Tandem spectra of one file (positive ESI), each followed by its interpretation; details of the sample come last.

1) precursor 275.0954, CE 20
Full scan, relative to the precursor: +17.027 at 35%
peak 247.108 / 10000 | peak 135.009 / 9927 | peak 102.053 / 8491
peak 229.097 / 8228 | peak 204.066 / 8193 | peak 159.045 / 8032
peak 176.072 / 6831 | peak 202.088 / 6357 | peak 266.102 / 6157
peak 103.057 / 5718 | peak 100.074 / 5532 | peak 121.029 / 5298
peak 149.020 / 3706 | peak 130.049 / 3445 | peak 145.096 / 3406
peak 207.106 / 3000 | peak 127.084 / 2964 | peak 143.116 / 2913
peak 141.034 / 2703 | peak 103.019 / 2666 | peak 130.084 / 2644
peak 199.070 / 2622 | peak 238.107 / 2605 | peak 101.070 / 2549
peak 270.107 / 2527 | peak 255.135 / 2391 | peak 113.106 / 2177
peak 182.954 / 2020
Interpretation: Fragments with one fitting formula: 145.096 C6H13N2O2+, 102.053 C4H8NO2+, 101.070 C4H9N2O+. Observed at 13.3 min.

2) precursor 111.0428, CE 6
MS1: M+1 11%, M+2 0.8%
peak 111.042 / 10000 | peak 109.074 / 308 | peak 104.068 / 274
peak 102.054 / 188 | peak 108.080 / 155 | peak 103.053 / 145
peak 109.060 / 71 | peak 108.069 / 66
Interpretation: Tentative composition C6H7O2+. May be an in-source fragment. Observed at 13.3 min.

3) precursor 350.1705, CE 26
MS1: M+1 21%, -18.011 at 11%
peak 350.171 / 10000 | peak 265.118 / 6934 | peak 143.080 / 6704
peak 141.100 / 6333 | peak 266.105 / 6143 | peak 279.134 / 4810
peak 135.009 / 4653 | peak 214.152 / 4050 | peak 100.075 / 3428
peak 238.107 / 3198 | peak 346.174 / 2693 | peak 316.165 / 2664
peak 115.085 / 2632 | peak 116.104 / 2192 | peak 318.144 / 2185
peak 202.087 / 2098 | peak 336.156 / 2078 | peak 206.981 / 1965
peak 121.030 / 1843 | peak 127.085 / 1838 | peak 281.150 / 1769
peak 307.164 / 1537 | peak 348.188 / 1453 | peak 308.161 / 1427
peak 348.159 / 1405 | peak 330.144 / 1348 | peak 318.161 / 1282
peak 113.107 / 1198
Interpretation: Losses from the precursor: CH4O to 318.144, C2H2O to 308.161, HNCO to 307.164. Fragments with one fitting formula: 143.080 C6H11N2O2+, 113.107 C6H13N2+. Observed at 13.3 min.

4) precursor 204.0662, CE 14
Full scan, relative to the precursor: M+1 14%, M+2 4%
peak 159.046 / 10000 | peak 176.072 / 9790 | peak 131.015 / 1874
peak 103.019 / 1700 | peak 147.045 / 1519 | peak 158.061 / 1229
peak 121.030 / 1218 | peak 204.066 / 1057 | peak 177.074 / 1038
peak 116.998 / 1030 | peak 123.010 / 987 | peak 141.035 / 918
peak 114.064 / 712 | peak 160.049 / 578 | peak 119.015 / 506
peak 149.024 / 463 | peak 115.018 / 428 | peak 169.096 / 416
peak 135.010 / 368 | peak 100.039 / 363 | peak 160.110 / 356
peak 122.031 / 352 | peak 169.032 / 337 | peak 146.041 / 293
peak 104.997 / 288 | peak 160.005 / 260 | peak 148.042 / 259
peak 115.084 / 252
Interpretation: Losses from the precursor: CO to 176.072, CH3NO to 159.046, CH2O2 to 158.061. Observed at 13.3 min.

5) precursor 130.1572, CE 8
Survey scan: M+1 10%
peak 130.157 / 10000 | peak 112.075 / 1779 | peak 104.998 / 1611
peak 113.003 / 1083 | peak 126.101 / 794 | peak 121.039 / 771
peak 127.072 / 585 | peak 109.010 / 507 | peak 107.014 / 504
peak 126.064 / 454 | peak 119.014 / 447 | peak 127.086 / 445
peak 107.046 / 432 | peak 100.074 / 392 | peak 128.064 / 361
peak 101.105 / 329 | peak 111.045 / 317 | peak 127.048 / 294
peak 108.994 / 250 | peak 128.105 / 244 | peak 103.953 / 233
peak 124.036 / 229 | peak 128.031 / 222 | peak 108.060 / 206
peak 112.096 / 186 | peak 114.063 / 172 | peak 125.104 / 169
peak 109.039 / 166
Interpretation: Not annotated. Observed at 13.3 min.

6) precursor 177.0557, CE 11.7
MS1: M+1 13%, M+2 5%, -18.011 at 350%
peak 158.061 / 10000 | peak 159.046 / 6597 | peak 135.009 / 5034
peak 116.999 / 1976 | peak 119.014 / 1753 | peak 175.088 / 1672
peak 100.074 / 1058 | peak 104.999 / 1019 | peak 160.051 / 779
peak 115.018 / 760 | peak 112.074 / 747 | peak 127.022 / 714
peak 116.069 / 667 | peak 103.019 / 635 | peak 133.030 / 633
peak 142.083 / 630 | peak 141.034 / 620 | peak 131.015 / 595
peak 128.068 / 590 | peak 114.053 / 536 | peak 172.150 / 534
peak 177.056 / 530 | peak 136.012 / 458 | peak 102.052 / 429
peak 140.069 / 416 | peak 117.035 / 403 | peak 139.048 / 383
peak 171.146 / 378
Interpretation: Probably not a sample metabolite as such: iron adduct ion, FeC6H17O2+. A better scan would help confirm this. Estimated probability 0.83. Observed at 13.3 min.

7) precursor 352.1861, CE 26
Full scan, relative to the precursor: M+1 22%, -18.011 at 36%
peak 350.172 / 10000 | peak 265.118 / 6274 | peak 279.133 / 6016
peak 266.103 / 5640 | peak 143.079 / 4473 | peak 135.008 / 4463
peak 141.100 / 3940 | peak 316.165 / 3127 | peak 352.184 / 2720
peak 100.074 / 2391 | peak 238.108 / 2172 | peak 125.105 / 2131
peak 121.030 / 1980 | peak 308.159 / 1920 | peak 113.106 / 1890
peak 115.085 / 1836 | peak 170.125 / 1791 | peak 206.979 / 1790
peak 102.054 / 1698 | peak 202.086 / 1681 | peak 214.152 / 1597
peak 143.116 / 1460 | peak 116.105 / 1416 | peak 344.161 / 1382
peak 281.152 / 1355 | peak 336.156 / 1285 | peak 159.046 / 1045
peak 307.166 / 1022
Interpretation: Losses from the precursor: 2 H2O to 316.165, CH3NO to 307.166. Fragments with one fitting formula: 143.079 C6H11N2O2+, 115.085 C5H11N2O+, 113.106 C6H13N2+, 102.054 C4H8NO2+. Observed at 13.3 min.

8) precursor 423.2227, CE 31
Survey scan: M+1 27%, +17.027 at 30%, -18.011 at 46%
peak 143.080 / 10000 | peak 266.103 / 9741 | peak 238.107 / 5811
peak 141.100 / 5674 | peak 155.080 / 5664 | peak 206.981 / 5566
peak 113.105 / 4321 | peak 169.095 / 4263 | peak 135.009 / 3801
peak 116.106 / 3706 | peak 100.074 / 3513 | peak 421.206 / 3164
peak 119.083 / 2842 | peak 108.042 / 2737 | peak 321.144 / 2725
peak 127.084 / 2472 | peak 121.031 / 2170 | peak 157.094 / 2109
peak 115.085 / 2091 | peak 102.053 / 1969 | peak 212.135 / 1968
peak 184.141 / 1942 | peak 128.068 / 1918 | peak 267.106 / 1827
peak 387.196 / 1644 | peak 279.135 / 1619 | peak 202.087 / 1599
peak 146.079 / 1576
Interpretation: Fragments with one fitting formula: 146.079 C6H12NO3+, 143.080 C6H11N2O2+, 115.085 C5H11N2O+, 113.105 C6H13N2+. Observed at 13.3 min.

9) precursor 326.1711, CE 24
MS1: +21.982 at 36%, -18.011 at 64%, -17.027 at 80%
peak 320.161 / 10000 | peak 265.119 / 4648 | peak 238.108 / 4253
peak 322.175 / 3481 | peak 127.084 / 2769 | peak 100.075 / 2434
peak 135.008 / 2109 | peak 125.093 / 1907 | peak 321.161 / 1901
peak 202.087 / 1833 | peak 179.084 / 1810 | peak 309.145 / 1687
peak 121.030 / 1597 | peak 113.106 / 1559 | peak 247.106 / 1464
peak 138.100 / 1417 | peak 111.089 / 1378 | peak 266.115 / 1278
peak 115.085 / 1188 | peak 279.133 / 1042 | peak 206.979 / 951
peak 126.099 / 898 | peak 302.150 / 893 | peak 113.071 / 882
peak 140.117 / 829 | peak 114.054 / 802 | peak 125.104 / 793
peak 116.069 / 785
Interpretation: Losses from the precursor: NH3 to 309.145. Fragments with one fitting formula: 140.117 C7H14N3+, 116.069 C5H10NO2+, 115.085 C5H11N2O+, 114.054 C5H8NO2+, 113.106 C6H13N2+, 113.071 C5H9N2O+. Observed at 13.4 min.

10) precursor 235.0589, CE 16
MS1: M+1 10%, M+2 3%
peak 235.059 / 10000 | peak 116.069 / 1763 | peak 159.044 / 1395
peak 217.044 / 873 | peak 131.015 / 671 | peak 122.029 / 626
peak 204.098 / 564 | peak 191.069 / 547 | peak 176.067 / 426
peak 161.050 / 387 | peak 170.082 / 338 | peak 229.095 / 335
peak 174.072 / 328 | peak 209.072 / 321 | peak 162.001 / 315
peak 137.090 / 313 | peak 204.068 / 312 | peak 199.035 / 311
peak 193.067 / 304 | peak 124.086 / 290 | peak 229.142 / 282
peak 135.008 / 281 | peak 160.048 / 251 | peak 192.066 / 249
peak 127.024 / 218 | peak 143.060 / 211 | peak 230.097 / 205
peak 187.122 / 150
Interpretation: Losses from the precursor: CO2 to 191.069. Fragments with one fitting formula: 124.086 C6H10N3+, 116.069 C5H10NO2+. Observed at 13.4 min.

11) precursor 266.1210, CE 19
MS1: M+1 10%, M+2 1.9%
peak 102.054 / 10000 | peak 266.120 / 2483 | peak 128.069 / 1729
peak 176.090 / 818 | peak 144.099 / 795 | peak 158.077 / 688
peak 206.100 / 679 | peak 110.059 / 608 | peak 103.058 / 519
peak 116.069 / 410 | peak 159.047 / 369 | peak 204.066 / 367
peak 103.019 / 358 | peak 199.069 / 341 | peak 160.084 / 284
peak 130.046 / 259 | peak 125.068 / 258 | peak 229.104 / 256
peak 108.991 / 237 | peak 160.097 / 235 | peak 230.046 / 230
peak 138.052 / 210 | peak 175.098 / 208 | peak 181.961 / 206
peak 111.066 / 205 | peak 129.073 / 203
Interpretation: Tentative composition C10H20NO7+. Estimated probability 0.58. Observed at 13.4 min.
Assigned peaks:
  102.054 C4H8NO2+
  110.059 C6H8NO+
  116.069 C5H10NO2+
  128.069 C6H10NO2+
  176.090 C7H14NO4+
  206.100 C8H16NO5+
  266.120 C10H20NO7+ (precursor)

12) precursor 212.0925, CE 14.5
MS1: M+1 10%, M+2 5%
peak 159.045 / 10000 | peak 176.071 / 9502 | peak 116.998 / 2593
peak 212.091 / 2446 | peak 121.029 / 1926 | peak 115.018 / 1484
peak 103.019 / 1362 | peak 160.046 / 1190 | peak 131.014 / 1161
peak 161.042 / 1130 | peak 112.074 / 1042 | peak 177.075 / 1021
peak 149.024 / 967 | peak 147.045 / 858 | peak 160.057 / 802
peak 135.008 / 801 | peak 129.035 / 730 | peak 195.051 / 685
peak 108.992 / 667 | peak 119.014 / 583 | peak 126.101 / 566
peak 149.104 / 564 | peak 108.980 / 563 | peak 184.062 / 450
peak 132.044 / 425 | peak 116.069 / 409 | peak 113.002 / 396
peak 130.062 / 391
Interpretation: Losses from the precursor: 2 H2O to 176.071, C3H9NO2 to 121.029. Fragments with one fitting formula: 126.101 C6H12N3+. Observed at 13.4 min.

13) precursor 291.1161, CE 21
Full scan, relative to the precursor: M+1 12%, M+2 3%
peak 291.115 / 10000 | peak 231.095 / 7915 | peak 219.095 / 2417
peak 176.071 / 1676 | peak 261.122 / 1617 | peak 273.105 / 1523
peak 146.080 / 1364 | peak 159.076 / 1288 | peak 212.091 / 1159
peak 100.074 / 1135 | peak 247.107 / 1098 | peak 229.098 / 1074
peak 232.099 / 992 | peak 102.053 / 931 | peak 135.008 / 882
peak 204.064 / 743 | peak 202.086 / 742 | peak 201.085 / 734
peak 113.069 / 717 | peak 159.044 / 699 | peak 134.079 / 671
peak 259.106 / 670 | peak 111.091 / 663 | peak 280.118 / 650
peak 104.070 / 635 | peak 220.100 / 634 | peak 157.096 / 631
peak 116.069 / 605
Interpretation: Losses from the precursor: H2O to 273.105, C2H4O2 to 231.095. Tentative formulas, best first: C11H19N2O7+ (47% of fragment height). The first would be C11H18N2O7 as [M+H]+. Assuming C11H19N2O7+: fragment formulas: 273.105 C11H17N2O6+, 231.095 C9H15N2O5+, 219.095 C8H15N2O5+, 201.085 C8H13N2O4+, 159.076 C6H11N2O3+, 157.096 C7H13N2O2+, 146.080 C6H12NO3+, 116.069 C5H10NO2+, 111.091 C6H11N2+, 104.070 C4H10NO2+, 100.074 C5H10NO+. Observed at 13.4 min.

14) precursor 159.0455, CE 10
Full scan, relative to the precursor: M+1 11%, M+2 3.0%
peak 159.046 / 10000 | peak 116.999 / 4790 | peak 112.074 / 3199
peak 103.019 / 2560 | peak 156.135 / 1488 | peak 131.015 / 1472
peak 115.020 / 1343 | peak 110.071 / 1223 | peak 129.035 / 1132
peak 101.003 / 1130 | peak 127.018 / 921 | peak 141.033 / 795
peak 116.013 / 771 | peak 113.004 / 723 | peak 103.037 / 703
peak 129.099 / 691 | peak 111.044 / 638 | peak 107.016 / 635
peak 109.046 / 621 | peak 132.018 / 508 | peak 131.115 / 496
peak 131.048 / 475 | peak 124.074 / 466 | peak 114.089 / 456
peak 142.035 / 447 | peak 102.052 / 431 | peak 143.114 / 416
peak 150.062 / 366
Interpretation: Losses from the precursor: C2H4 to 131.015, CH2O to 129.035, C3H6 to 116.999, C2H6O to 113.004. Observed at 13.4 min.

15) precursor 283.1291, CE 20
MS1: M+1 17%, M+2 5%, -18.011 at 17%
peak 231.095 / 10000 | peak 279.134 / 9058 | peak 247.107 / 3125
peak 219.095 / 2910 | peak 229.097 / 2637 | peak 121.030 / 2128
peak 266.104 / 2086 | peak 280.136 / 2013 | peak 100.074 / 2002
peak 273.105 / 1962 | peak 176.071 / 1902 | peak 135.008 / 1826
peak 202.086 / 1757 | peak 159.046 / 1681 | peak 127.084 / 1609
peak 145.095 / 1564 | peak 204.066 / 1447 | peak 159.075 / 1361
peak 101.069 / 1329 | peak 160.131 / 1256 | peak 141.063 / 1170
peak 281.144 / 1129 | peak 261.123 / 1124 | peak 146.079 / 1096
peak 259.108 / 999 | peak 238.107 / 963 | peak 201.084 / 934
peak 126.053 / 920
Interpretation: Tentative composition C10H23N2O5S+. A better scan would help confirm this. Observed at 13.4 min.

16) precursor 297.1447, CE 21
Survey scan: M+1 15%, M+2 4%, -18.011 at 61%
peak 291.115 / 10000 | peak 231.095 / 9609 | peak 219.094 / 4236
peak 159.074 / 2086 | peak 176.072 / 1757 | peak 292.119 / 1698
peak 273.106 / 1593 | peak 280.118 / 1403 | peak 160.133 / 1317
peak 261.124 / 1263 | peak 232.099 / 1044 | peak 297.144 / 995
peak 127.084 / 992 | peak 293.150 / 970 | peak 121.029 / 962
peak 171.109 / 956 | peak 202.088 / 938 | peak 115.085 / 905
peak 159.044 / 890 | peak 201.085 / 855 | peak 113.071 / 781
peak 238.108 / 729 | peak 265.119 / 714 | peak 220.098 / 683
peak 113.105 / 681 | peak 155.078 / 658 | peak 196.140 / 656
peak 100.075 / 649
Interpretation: Losses from the precursor: NH3 to 280.118, 2 H2O to 261.124. Fragments with one fitting formula: 115.085 C5H11N2O+, 113.071 C5H9N2O+, 100.075 C5H10NO+. Observed at 13.4 min.

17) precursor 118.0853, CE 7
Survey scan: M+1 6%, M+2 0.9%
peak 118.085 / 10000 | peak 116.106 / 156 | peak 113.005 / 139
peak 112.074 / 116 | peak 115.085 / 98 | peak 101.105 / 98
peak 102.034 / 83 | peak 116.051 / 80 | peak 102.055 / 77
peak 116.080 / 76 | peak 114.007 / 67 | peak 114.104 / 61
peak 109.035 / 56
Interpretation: Tentative composition C5H12NO2+. Observed at 13.4 min.

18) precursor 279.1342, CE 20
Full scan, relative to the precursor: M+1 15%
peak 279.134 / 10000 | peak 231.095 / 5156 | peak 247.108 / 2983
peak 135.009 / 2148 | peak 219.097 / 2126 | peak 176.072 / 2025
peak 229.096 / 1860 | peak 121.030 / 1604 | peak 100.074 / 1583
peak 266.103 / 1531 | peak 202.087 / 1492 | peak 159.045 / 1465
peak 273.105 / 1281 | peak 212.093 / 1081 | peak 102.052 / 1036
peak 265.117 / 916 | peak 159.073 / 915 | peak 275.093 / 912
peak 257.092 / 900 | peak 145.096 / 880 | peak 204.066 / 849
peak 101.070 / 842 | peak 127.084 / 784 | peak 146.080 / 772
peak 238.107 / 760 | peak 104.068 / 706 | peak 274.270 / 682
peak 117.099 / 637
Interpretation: Losses from the precursor: CH4O to 247.108. Fragments with one fitting formula: 146.080 C6H12NO3+, 101.070 C4H9N2O+. Observed at 13.4 min.

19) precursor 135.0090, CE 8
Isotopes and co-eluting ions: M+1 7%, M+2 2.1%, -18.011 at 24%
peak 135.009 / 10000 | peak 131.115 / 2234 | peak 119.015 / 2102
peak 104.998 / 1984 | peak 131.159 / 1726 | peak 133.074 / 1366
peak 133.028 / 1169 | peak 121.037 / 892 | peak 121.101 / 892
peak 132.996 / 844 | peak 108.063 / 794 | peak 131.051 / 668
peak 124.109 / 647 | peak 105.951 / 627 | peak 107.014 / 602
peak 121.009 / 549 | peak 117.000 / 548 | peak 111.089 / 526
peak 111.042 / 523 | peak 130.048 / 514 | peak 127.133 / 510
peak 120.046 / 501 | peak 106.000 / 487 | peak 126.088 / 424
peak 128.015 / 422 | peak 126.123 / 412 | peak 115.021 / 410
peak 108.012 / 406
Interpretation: Losses from the precursor: CO to 107.014, CH2O to 104.998. Observed at 13.4 min.

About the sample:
Sample origin: Homo sapiens
Acquired on: Agilent 6550 QTOF
Method: HILIC positive mode
Material: follicular fluid
Run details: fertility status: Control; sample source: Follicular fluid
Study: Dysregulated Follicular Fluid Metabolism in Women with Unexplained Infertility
